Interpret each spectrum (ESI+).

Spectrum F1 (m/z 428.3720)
vs [over 70%]:
309.278 [C20H37O2+]
m [10 to 30%]:
428.373 [precursor]; 310.281
Call: Tentatively CCCCCCCCC=CCCCCCCCC(=O)OCC[N+](C)(CCO)CCO or a related isomer (C25H50NO4, [M]+). Estimated probability 0.59. Retention time: 8.0 min.
Structure candidates for C25H50NO4 [M]+, most likely first: CCCCCCCCC=CCCCCCCCC(=O)OCC[N+](C)(CCO)CCO, p=59%; not listed, p=41%

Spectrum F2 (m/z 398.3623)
vs [over 70%]:
309.278 [C20H37O2+]
s [30 to 70%]:
310.309 [C20H40NO+]
m [10 to 30%]:
310.286
w [up to 10%]:
398.366 [precursor]; 311.309; 142.938; 121.100
Call: Tentatively CCCCCCCCC=CCCCCCCCC(=O)OCC[N+](C)(C)CCO or a related isomer (C24H48NO3, [M]+). Likely class: Fatty Acyls. Estimated probability 0.56. Retention time: 8.2 min.
Structure candidates for C24H48NO3 [M]+, most likely first: CCCCCCCCC=CCCCCCCCC(=O)OCC[N+](C)(C)CCO, p=56%; not listed, p=44%

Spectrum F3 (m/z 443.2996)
vs [over 70%]:
443.298 [precursor]
m [10 to 30%]:
385.293
w [up to 10%]:
326.315; 325.310 [C21H41O2+]
Call: Ion C22H44NaO7+, likely [M+Na]+ of C22H44O7; structure open. This scan alone may not settle the call. Estimated probability 0.72. Retention time: 8.8 min.
Structure candidates for C22H44O7 [M+Na]+, most likely first: 3,6,9,12,15-Pentaoxaheptacosanoicacid, CCCCCCCCCCCCOCCOCCOCCOCCOCC(=O)O, p=37%; not listed, p=63%

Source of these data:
Study organism: Homo sapiens
Mass spectrometer: maXis
This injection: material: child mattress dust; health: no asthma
Study: Mattress Dust
